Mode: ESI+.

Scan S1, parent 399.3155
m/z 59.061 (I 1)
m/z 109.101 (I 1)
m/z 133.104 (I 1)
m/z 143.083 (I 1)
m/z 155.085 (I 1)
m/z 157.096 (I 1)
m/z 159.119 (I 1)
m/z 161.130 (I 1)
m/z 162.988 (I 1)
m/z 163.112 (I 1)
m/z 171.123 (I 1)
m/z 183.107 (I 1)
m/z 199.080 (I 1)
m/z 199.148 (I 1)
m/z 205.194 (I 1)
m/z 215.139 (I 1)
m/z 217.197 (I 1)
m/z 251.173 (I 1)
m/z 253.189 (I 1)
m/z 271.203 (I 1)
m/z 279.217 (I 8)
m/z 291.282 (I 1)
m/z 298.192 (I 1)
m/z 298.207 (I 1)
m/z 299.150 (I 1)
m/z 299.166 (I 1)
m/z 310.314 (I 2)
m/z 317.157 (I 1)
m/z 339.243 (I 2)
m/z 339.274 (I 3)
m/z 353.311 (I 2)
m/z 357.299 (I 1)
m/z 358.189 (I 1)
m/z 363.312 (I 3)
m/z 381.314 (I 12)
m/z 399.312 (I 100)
Fragments with one fitting formula: 171.123 C7H15N4O+, 59.061 C2H7N2+. Observed at 2.2 min.

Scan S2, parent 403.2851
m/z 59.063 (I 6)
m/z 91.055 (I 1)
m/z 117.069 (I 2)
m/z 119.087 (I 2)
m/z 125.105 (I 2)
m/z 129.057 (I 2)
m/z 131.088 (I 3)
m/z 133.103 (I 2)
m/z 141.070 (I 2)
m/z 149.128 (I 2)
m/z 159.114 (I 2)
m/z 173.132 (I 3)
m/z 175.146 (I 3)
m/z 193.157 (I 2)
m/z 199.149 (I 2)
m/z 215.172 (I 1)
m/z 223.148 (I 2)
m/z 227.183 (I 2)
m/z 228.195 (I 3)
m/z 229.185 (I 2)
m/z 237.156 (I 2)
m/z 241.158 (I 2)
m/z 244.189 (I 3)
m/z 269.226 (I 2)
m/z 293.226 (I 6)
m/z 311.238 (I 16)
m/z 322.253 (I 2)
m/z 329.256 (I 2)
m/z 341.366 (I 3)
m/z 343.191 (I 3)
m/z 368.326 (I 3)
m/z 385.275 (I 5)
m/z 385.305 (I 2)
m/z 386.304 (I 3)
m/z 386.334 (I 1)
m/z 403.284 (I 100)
Tentative composition C25H39O4+. Observed at 2.1 min.

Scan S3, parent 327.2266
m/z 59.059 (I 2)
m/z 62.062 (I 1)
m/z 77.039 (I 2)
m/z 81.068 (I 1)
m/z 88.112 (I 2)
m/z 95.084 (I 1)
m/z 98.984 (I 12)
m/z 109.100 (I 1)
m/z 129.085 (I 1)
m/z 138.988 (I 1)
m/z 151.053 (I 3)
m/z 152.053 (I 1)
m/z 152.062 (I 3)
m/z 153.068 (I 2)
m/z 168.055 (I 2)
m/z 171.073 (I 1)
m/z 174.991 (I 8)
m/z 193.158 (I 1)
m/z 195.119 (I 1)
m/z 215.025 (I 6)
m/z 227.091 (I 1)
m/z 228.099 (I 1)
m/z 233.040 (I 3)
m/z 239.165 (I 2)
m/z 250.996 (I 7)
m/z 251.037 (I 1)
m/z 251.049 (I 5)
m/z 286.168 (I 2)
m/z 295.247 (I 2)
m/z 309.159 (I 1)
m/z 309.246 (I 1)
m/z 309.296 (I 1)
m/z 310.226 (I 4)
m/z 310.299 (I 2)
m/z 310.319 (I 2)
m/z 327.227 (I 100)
Fragments with one fitting formula: 109.100 C8H13+, 95.084 C7H11+, 88.112 C5H14N+, 77.039 C6H5+. Observed at 2.5 min.

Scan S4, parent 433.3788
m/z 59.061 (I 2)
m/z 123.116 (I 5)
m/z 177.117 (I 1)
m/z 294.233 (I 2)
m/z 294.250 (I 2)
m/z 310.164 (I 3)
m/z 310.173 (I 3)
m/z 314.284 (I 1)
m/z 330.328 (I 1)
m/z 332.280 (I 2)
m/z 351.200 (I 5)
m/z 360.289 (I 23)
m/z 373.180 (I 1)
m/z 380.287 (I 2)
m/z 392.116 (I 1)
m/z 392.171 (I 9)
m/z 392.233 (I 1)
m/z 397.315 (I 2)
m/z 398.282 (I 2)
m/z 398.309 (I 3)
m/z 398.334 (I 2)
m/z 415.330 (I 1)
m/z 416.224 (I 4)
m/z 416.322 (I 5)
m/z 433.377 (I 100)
Tentative composition C27H49N2O2+. Observed at 2.3 min.

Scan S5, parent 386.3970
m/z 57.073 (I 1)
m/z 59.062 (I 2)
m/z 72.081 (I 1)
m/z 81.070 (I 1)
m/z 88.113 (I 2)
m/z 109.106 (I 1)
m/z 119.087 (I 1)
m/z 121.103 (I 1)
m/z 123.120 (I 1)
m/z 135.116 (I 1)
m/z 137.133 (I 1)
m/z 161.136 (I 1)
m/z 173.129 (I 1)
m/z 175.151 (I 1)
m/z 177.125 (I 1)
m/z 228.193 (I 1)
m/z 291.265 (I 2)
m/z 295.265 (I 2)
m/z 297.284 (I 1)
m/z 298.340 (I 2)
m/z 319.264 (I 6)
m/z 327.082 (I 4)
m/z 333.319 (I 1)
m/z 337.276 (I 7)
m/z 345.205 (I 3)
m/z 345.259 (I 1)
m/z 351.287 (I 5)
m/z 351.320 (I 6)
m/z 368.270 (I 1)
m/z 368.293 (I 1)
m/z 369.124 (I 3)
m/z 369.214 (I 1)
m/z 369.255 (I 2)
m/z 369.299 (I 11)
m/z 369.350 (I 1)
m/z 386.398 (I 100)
Fragments with one fitting formula: 137.133 C10H17+, 135.116 C10H15+, 88.113 C5H14N+, 81.070 C6H9+, 72.081 C4H10N+. Observed at 2.1 min.

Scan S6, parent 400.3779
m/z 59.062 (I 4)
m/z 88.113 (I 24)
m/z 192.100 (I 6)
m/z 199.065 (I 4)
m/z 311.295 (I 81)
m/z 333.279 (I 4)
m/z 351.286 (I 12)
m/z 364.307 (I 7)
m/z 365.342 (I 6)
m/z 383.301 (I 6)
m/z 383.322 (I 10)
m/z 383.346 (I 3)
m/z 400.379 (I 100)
Tentative composition C24H50NO3+. Observed at 2.4 min.
Fragment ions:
311.295 C20H39O2+ loss of C4H11NO
365.342 C24H45O2+ loss of H2O + NH3
400.379 C24H50NO3+ precursor

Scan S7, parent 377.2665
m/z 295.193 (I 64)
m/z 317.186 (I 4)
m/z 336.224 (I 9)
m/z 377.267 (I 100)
Tentative composition C21H38NaO4+. Another ion of the same compound would help confirm this. Observed at 2.3 min.

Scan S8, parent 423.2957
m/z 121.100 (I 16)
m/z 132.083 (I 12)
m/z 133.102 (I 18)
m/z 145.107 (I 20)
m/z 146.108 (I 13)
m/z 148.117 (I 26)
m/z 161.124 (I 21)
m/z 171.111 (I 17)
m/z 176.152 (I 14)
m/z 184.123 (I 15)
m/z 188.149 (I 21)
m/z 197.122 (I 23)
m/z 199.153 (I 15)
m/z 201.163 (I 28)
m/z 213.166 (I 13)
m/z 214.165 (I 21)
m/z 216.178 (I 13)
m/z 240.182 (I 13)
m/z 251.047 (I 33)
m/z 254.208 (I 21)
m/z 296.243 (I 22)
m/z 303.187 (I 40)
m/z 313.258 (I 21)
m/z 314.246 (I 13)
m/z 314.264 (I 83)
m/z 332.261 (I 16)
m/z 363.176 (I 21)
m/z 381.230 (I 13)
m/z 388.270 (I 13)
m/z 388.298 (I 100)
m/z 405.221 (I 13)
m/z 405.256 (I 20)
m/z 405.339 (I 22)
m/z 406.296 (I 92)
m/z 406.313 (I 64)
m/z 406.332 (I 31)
Fragments with one fitting formula: 133.102 C10H13+, 121.100 C9H13+. Observed at 2.3 min.

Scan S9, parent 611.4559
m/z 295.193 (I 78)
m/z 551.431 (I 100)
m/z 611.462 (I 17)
Precursor loses C2H4O2 to 551.431. Tentative formulas, best first: C34H64N2O5P+, score 0.70. Top candidate: [M+H]+ of C34H63N2O5P. Observed at 2.3 min.

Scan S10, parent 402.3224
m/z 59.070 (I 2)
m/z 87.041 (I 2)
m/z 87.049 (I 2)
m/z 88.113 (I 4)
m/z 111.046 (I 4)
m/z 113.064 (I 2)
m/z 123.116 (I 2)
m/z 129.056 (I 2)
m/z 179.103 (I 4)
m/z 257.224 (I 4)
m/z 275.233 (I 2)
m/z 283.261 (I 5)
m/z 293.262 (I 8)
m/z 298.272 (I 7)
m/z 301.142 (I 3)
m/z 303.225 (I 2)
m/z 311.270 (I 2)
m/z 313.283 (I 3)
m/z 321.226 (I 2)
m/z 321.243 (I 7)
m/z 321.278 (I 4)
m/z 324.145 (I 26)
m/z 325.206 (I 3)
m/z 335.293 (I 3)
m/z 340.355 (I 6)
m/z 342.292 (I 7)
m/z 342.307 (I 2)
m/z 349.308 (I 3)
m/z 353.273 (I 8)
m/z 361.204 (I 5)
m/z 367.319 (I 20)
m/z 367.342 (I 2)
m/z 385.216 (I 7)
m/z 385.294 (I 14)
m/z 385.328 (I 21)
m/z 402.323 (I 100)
Precursor loses NH3 to 385.294. Fragments with one fitting formula: 123.116 C9H15+. Observed at 2.4 min.

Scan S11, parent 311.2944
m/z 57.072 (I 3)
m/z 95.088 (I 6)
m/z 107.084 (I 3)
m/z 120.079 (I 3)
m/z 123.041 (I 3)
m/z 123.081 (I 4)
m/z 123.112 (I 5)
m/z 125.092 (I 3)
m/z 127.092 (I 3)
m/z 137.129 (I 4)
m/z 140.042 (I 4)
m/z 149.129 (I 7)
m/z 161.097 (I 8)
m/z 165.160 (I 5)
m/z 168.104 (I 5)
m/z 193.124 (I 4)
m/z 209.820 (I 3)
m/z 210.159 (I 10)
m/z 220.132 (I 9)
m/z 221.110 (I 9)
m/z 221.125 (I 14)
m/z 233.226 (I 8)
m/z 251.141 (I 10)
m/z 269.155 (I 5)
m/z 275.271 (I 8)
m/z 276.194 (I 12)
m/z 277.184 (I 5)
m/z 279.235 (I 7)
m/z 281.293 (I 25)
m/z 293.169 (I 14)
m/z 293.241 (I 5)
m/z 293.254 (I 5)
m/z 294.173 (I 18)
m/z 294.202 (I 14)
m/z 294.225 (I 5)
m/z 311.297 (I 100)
No annotation. Observed at 2.4 min.

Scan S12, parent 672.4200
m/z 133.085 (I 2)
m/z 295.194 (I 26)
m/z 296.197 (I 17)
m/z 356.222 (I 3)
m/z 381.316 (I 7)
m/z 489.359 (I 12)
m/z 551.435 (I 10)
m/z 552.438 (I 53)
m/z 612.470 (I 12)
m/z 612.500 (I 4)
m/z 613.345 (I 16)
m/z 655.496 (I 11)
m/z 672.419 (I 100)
Tentatively the lipid PC 25:1;O (C33H64NO9P, [M+Na]+). Observed at 2.2 min.
Fragment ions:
295.194 C20H25NO+•
552.438 C29H63NO6P+
613.345 C30H55NaO9P+ loss of C3H9N
672.419 C33H64NNaO9P+ precursor

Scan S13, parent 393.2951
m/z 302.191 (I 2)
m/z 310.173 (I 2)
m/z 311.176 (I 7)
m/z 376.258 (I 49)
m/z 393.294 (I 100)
Tentative formulas, best first: C19H41N2O6+, score 0.12. Observed at 2.2 min.

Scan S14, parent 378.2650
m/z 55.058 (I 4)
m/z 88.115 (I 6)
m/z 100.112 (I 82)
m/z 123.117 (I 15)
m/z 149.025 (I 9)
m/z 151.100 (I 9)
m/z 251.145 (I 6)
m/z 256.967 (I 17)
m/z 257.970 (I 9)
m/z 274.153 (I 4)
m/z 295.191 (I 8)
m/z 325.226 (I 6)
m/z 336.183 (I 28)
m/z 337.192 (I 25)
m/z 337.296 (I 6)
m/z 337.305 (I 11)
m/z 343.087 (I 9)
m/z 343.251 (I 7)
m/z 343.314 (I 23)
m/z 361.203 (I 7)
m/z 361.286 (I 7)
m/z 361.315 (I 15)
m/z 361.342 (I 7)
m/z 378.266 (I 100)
Fragments with one fitting formula: 123.117 C9H15+, 100.112 C6H14N+. Observed at 2.5 min.

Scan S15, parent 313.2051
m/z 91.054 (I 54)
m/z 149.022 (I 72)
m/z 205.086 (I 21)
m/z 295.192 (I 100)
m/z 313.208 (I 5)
Precursor loses H2O to 295.192. Fragments with one fitting formula: 91.054 C7H7+. Observed at 2.3 min.

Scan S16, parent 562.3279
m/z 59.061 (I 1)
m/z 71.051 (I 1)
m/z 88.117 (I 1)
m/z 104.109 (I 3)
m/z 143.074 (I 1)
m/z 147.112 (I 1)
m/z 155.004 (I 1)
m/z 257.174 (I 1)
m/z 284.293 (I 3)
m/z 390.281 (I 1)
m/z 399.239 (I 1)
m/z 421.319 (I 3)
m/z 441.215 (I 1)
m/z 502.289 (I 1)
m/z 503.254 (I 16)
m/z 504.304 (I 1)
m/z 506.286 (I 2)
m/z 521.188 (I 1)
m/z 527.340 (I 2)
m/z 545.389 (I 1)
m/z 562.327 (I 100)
Probably LPC 18:0, C26H54NO7P, as [M+K]+. Observed at 2.3 min.
Fragment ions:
257.174 C14H25O4+
284.293 C18H38NO+
399.239 C20H41KO3P+
421.319 C25H43NO4+•
503.254 C23H45KO7P+ loss of C3H9N
562.327 C26H54KNO7P+ precursor

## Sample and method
Organism: Mus musculus
Genotype: RAGE knockout
Treatment: BSA (control)
Method: QTOF positive mode
Material: macrophages
Project: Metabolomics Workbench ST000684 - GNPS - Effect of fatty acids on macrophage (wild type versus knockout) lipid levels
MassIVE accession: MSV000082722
